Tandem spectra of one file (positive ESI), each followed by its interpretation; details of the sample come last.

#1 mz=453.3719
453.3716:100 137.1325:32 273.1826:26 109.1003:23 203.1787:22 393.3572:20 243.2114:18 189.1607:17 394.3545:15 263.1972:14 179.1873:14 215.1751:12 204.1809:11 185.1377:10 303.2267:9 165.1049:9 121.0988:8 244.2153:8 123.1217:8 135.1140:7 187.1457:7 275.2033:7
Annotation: Ion formula C31H49O2+; adduct and structure open. RT 8.8 min.

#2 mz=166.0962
166.0969:100[C8H12N3O+ (precursor)] 124.0866:18[C6H10N3+ loss of C2H2O] 151.0075:5 125.0797:3 107.0455:2 120.0869:1 80.9464:1
Annotation: C8H12N3O+; most likely C8H11N3O as [M+H]+. No structure assigned. A better scan would help confirm this. Estimated probability 0.71. RT 8.5 min.
Chance of each structure for C8H11N3O [M+H]+: 0.12 N-(4,6-dimethylpyrimidin-2-yl)acetamide, CC(=O)Nc1nc(C)cc(C)n1; 0.88 something else

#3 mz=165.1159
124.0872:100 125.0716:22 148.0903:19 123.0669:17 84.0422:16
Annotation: Neutral losses: NH3 to 148.0903. RT 8.8 min.

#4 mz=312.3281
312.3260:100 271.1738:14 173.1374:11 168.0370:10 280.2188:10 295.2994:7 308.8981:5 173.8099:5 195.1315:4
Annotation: Ion formula probably C20H42NO+. A better scan would help confirm this. RT 8.4 min.

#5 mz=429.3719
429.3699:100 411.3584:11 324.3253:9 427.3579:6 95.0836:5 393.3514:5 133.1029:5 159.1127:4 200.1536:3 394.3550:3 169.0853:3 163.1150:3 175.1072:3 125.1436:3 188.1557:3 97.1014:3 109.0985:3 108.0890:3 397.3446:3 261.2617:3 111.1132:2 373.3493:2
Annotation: Ion formula C29H49O2+; adduct and structure open. RT 8.4 min.

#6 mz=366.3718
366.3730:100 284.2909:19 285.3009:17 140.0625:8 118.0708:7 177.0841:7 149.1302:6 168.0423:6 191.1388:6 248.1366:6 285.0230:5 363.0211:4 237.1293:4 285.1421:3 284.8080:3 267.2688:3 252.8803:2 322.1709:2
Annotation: Ion formula probably C24H48NO+. A better scan would help confirm this. RT 8.6 min.

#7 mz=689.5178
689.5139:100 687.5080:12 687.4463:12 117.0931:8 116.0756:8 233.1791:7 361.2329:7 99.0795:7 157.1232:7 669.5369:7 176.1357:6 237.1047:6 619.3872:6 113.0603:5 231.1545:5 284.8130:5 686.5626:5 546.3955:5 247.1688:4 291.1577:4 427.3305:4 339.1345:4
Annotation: Ion formula probably C36H74NaO10+. This ion alone may not settle the call. RT 8.3 min.

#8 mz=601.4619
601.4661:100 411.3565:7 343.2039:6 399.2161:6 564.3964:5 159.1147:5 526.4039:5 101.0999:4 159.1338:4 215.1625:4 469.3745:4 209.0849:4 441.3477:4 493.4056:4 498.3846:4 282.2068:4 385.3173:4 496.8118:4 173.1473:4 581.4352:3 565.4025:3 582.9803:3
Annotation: Ion formula probably C32H66NaO8+. This ion alone may not settle the call. RT 8.3 min.

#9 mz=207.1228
207.1228:100[C10H15N4O+ (precursor)] 165.1123:97[C8H13N4+ loss of C2H2O] 124.0846:18 166.0982:16[C8H12N3O+ loss of C2H3N] 148.0861:12[C8H10N3+ loss of C2H5NO] 125.0790:11 165.0910:8 150.0742:6 149.0885:6
Annotation: C10H15N4O+; most likely C10H14N4O as [M+H]+. No structure assigned. Estimated probability 0.80. RT 8.8 min.

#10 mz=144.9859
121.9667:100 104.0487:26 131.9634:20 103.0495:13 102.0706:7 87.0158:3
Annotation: Reads as inorganic or metal-containing ion. Estimated probability 0.80. RT 9.0 min.

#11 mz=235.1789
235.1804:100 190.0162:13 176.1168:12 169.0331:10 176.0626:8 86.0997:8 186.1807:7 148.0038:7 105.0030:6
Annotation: Ion formula probably C14H23N2O+. A better scan would help confirm this. RT 9.2 min.

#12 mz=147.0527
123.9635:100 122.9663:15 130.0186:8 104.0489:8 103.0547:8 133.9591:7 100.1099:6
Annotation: Reads as inorganic or metal-containing ion. A better scan would help confirm this. Estimated probability 0.67. RT 9.3 min.

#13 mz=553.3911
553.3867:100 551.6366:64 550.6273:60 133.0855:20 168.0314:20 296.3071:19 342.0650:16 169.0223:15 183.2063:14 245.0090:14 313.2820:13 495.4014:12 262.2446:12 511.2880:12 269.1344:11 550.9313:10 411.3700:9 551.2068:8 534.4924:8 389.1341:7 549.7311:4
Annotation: Ion formula probably C30H58NaO5S+. A better scan would help confirm this. Much of the strong signal is not assigned to this ion. RT 8.9 min.

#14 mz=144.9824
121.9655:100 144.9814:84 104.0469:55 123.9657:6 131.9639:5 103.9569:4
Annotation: Reads as inorganic or metal-containing ion. Estimated probability 0.80. RT 9.0 min.

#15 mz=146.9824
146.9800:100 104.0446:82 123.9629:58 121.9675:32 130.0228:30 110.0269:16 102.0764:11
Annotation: Reads as inorganic or metal-containing ion. A better scan would help confirm this. Estimated probability 0.57. RT 8.9 min.

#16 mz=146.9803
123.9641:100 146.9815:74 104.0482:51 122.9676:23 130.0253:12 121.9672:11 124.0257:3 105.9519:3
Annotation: Reads as inorganic or metal-containing ion. Estimated probability 0.80. RT 9.2 min.

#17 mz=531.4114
531.4105:100[C30H59O5S+ (precursor)] 105.0000:58[C3H5O2S+] 345.2099:45[C18H33O4S+] 273.1896:26[C15H29O2S+] 291.1952:19[C18H27O3+] 111.1170:18[C8H15+] 123.0163:13 175.1138:12[C9H19OS+] 170.1893:11 360.8670:11 346.2060:11 110.1034:10 363.0945:9 97.1048:9 199.1637:8 109.0777:8 167.0757:8 289.2068:7 239.1595:6 233.1725:6 243.0019:6 322.9567:6
Annotation: Tentatively CCCCCCCCCCCCOC(=O)CCSCCC(=O)OCCCCCCC(O)CCCCC or a related isomer (C30H58O5S, [M+H]+). A better scan would help confirm this. Estimated probability 0.68. RT 8.9 min.
Chance of each structure for C30H58O5S [M+H]+: 0.29 CCCCCCCCCCCCOC(=O)CCSCCC(=O)OCCCCCCC(O)CCCCC; 0.24 Didodecyl 3,3'-sulphinylbispropionate, CCCCCCCCCCCCOC(=O)CC[S+]([O-])CCC(=O)OCCCCCCCCCCCC; 0.47 something else

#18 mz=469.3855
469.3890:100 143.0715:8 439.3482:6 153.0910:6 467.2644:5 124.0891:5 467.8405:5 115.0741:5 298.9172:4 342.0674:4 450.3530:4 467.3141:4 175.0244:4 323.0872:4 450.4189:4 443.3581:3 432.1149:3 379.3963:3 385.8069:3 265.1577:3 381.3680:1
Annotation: Ion formula probably C26H54NaO5+. This ion alone may not settle the call. RT 8.4 min.

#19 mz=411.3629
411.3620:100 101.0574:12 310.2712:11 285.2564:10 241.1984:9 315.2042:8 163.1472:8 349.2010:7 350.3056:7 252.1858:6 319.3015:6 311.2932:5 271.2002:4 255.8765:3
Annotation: Ion formula probably C29H47O+. A better scan would help confirm this. RT 8.9 min.

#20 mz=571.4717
411.3634:100[C29H47O+] 412.3572:17 126.0293:13 164.9191:11 359.1649:10 211.0800:9 340.1882:9 403.0014:9 97.0997:8 232.0656:8 240.8519:7 244.1426:7 407.0353:7 169.0338:6 254.1340:6 569.2717:5 569.3611:5 413.3897:5 551.4971:5 413.3506:4
Annotation: Ion formula probably C37H63O4+. A better scan would help confirm this. Estimated probability 0.70. RT 9.1 min.

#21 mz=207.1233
207.1235:100[C10H15N4O+ (precursor)] 165.1133:26[C8H13N4+ loss of C2H2O] 113.0579:6 148.0840:6 125.0669:5
Annotation: C10H15N4O+; most likely C10H14N4O as [M+H]+. No structure assigned. A better scan would help confirm this. Estimated probability 0.88. RT 9.2 min.

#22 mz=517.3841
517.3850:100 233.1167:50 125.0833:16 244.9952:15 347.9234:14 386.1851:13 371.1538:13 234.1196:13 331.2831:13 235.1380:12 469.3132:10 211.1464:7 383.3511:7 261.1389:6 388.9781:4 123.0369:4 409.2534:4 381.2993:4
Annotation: Ion formula C30H54NaO5+; adduct and structure open. A better scan would help confirm this. RT 8.6 min.

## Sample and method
Species: Homo sapiens
Mass spectrometer: maXis
Preparation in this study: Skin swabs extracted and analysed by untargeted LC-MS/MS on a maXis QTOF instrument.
Material: skin swab
Clinical group: healthy
Dataset: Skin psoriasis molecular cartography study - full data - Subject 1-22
Tags: Skin, Psoriasis
Accession: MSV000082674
